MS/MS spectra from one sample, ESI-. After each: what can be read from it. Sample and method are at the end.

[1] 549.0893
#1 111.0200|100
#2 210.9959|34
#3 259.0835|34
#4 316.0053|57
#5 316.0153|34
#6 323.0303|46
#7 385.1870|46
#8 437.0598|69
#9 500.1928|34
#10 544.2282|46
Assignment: Best ion formula, uncertain: C18H22N4O14P-. Retention time: 5.8 min.
Candidates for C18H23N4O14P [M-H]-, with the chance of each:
- Uridylyl-(3',5')-uridine, O=c1ccn(C2OC(COP(=O)(O)OC3C(CO)OC(n4ccc(=O)[nH]c4=O)C3O)C(O)C2O)c(=O)[nH]1 30%
- O=c1ccn(C2OC(COP(=O)(O)OC3C(O)C(CO)OC3n3ccc(=O)[nH]c3=O)C(O)C2O)c(=O)[nH]1 11%
- something else 59%
Peak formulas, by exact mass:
- 111.0200 C4H3N2O2-

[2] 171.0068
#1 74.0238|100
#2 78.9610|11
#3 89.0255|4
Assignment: Best ion formula, uncertain: C3H8O6P-. Another ion of the same compound would help confirm this. Much of the strong signal is not assigned to this ion. The spectrum may be mixed. Retention time: 5.8 min.

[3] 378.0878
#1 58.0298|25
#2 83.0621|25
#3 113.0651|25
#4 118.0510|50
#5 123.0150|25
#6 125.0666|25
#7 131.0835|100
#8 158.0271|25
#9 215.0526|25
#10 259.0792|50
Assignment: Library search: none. Formula: undetermined. Small ions: 118.0510 C4H8NO3-, 83.0621 C4H7N2-, 58.0298 C2H4NO-. Retention time: 5.8 min.

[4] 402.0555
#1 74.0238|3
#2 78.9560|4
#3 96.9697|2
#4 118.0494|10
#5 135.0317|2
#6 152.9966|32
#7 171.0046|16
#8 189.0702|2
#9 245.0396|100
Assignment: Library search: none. Candidate ion formulas, none certain: C20H17ClNO4S-, score 0.10. Small ions: 118.0494 C4H8NO3-. The spectrum may be mixed. Retention time: 5.8 min.

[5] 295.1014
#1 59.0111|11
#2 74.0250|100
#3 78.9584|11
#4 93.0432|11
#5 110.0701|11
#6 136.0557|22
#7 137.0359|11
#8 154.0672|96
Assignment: Best ion formula, uncertain: C12H15N4O5-. A better scan would help confirm this. Retention time: 5.8 min.
Peak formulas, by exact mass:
- 154.0672 C11H8N-
- 137.0359 C6H5N2O2-
- 74.0250 C2H4NO2-

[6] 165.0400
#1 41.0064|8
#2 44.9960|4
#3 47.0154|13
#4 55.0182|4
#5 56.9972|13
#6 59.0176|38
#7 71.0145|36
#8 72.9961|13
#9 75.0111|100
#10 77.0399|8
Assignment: Best ion formula, uncertain: C5H9O6-. A better scan would help confirm this. Much of the strong signal is not assigned to this ion. Retention time: 5.8 min.

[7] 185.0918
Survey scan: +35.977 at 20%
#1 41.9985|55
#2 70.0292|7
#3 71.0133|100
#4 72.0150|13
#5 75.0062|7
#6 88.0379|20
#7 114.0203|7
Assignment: Best ion formula, uncertain: C8H13N2O3-. A better scan would help confirm this. Retention time: 5.8 min.
Peak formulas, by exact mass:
- 114.0203 C4H4NO3- loss of C4H9N
- 71.0133 C3H3O2-
- 70.0292 C3H4NO-
- 41.9985 CNO-

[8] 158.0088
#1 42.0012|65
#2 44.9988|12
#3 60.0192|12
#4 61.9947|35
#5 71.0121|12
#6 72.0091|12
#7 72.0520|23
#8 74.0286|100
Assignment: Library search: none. Formula: undetermined. Precursor loses C3H2O3 to 72.0091. Small ions: 72.0091 C2H2NO2-. Retention time: 5.9 min.

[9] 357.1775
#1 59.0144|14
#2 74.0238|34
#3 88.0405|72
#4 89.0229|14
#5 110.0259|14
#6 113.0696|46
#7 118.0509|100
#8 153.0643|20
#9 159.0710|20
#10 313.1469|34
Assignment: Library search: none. Formula: undetermined. Small ions: 118.0509 C4H8NO3-, 88.0405 C3H6NO2-, 74.0238 C2H4NO2-, 59.0144 C2H3O2-. Often a marker: 74.0238 (glycinate); isomers are possible. Retention time: 5.9 min.

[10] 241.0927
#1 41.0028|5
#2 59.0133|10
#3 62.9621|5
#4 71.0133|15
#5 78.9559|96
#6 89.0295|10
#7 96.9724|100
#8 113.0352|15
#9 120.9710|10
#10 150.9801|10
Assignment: Best ion formula, uncertain: C8H17O8-. A better scan would help confirm this. Much of the strong signal is not assigned to this ion. The spectrum may be mixed. Retention time: 5.9 min.

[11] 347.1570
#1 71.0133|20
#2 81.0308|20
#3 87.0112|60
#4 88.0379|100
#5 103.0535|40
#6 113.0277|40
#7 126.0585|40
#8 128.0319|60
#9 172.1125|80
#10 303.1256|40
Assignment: Ion C13H23N4O7-, likely [M+HCOO]- of C12H22N4O5; structure open. Another ion of the same compound would help confirm this. Retention time: 5.9 min.
Peak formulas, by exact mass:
- 172.1125 C12H14N-
- 71.0133 C3H3O2-

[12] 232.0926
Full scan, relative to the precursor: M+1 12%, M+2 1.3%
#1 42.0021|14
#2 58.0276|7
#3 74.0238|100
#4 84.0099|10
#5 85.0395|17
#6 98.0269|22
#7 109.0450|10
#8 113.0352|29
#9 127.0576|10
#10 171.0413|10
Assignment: Best ion formula, uncertain: C8H14N3O5-. Class: Carboxylic acids and derivatives. Retention time: 5.9 min.
Peak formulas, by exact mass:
- 171.0413 C6H7N2O4- loss of C2H7NO
- 113.0352 C4H5N2O2-
- 85.0395 C3H5N2O-
- 84.0099 C3H2NO2-
- 74.0238 C2H4NO2-

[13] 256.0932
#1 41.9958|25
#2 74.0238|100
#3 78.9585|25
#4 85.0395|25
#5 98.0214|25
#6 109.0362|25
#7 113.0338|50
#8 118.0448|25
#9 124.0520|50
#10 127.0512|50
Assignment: Ion formula C8H19NO6P-; adduct and structure open. A better scan would help confirm this. Retention time: 5.9 min.

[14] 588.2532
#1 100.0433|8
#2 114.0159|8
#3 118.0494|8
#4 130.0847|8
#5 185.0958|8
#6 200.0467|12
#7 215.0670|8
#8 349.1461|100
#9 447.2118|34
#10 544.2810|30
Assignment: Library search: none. Candidate ion formulas, none certain: C27H43NO11P-, score 0.10. Small ions: 118.0494 C4H8NO3-. Retention time: 5.9 min.

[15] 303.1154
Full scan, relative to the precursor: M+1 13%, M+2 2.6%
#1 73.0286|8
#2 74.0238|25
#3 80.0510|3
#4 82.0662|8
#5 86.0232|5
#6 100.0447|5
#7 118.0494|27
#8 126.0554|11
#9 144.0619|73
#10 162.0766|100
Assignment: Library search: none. Formula: undetermined. Small ions: 118.0494 C4H8NO3-, 82.0662 C5H8N-, 74.0238 C2H4NO2-, 73.0286 C3H5O2-. Often a marker: 74.0238 (glycinate); isomers are possible. Retention time: 5.9 min.

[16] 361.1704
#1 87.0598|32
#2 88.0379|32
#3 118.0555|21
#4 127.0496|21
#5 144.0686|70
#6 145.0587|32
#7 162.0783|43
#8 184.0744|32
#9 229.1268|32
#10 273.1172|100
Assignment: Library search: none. Formula: undetermined. Precursor loses C5H8O4 to 229.1268. Retention time: 5.9 min.

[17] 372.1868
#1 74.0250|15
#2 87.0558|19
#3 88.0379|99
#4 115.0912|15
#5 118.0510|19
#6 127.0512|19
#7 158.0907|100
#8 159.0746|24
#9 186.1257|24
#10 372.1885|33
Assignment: Best ion formula, uncertain: C15H26N5O6-. Retention time: 5.9 min.
Candidates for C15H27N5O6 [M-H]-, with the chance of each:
- CC(N)C(=O)NC(C)C(=O)NC(C)C(=O)NC(C)C(=O)NC(C)C(=O)O 32%
- something else 68%
Peak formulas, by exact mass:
- 372.1885 C15H26N5O6- (precursor)
- 186.1257 C8H16N3O2-
- 127.0512 C5H7N2O2-
- 118.0510 C4H8NO3-
- 87.0558 C3H7N2O-
- 74.0250 C2H4NO2-

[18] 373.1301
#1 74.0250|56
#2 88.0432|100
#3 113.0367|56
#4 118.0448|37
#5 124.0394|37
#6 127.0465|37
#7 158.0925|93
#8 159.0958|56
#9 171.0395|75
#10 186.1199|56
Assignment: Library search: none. Formula: undetermined. Small ions: 171.0395 C6H7N2O4-, 74.0250 C2H4NO2-. Often a marker: 74.0250 (glycinate); isomers are possible. Retention time: 5.9 min.

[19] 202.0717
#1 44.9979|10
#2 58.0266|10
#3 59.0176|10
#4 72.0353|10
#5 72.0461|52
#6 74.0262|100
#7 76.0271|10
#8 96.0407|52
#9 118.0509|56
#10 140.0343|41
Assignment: Best ion formula, uncertain: C8H12NO5-. Retention time: 5.9 min.

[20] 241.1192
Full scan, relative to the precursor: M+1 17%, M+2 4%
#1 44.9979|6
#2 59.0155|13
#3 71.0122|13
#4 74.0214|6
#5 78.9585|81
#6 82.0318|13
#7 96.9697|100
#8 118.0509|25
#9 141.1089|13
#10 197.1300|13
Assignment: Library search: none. Formula: undetermined. Precursor loses CO2 to 197.1300. Small ions: 118.0509 C4H8NO3-. Retention time: 5.9 min.

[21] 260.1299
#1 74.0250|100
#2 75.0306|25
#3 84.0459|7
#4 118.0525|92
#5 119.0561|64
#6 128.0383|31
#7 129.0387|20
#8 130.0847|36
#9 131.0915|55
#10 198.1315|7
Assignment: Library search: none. Formula: undetermined. Small ions: 84.0459 C4H6NO-, 74.0250 C2H4NO2-. Often a marker: 74.0250 (glycinate); isomers are possible. Retention time: 5.9 min.

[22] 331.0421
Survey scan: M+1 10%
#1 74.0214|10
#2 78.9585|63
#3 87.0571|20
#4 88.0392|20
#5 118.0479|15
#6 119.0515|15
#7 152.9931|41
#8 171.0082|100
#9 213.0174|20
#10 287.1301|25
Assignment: Ion C9H16O11P-, likely [M-H]- of C9H17O11P; structure open. Much of the strong signal is not assigned to this ion. Retention time: 5.9 min.

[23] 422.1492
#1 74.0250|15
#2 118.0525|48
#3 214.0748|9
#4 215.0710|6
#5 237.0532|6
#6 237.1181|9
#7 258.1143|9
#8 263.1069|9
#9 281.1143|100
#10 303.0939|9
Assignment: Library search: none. Formula: undetermined. Small ions: 74.0250 C2H4NO2-. Often a marker: 74.0250 (glycinate); isomers are possible. Retention time: 5.9 min.

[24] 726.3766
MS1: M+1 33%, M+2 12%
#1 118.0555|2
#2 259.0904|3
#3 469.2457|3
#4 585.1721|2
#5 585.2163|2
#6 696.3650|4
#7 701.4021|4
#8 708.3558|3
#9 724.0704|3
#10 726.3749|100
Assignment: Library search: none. Formula: undetermined. Precursor loses CH2O to 696.3650. Retention time: 5.9 min.

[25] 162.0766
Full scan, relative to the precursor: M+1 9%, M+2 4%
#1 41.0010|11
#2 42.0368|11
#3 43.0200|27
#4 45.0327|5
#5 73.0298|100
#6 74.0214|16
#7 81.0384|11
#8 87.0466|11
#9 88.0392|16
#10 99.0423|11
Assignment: Best ion formula, uncertain: C6H12NO4-. A better scan would help confirm this. Retention time: 5.9 min.
Peak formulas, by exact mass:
- 88.0392 C3H6NO2- loss of C3H6O2
- 73.0298 C3H5O2- loss of C3H7NO2
- 43.0200 C2H3O-

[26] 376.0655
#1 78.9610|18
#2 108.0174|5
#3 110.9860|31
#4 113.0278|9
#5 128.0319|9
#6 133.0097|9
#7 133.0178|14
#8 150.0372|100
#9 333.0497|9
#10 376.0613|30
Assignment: Ion C11H15N5O8P-, likely [M-H]- of C11H16N5O8P; structure open. Retention time: 5.9 min.

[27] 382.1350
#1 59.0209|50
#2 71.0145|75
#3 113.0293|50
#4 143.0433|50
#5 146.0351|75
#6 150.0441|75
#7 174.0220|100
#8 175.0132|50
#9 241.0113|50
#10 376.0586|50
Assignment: Best ion formula, uncertain: C14H24NO11-. A better scan would help confirm this. Much of the strong signal is not assigned to this ion. Retention time: 5.9 min.

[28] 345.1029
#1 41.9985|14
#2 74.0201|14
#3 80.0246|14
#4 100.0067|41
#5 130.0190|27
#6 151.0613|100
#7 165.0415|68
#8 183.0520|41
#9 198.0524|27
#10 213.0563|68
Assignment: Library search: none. Candidate ion formulas, none certain: C16H17N4O3S-, score 0.42. Precursor loses C6H10O5 to 183.0520, C6H12O6 to 165.0415. Retention time: 5.9 min.

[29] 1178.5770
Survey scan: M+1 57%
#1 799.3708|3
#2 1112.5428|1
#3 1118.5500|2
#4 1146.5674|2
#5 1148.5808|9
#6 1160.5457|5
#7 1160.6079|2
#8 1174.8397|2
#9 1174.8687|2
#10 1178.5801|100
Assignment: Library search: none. Formula: undetermined. Precursor loses C2H4O2 to 1118.5500. Retention time: 5.9 min.

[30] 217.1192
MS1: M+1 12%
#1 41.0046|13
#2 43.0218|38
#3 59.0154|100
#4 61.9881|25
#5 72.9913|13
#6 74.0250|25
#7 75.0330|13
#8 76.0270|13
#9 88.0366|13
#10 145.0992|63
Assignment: Ion formula C9H17N2O4-; adduct and structure open. A better scan would help confirm this. Retention time: 5.9 min.

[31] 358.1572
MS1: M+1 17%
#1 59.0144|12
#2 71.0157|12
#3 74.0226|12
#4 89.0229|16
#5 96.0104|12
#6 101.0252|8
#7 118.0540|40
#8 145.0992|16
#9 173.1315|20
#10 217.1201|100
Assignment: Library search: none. Formula: undetermined. Small ions: 96.0104 C4H2NO2-, 59.0144 C2H3O2-. Retention time: 5.9 min.

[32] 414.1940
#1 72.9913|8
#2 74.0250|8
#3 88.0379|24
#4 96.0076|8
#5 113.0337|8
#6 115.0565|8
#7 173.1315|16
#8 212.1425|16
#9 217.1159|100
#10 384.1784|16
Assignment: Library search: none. Formula: undetermined. Small ions: 74.0250 C2H4NO2-. Retention time: 5.9 min.

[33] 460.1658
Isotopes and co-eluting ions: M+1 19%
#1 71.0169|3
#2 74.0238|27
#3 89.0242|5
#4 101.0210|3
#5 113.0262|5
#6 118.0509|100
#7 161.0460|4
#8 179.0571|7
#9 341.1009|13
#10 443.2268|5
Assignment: Best ion formula, uncertain: C16H30NO14-. Retention time: 5.9 min.
Peak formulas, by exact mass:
- 179.0571 C6H11O6-
- 118.0509 C4H8NO3-
- 89.0242 C3H5O3-
- 74.0238 C2H4NO2-

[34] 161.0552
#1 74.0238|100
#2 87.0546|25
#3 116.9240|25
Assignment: Ion C5H9N2O4-, likely [M-H]- of C5H10N2O4; structure open. A better scan would help confirm this. Retention time: 5.9 min.
Candidates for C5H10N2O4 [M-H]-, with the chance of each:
- Serylglycine, NC(CO)C(=O)NCC(=O)O 23%
- Glycyl-serine, NCC(=O)NC(CO)C(=O)O 9%
- something else 68%
Peak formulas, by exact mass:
- 74.0238 C2H4NO2- loss of C3H5NO2

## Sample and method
Organism or sample type: Homo sapiens
Mass spectrometer: ABI Sciex 6600 TripleTOF
Material: Cultured cells
Genotype: wild type
Strain: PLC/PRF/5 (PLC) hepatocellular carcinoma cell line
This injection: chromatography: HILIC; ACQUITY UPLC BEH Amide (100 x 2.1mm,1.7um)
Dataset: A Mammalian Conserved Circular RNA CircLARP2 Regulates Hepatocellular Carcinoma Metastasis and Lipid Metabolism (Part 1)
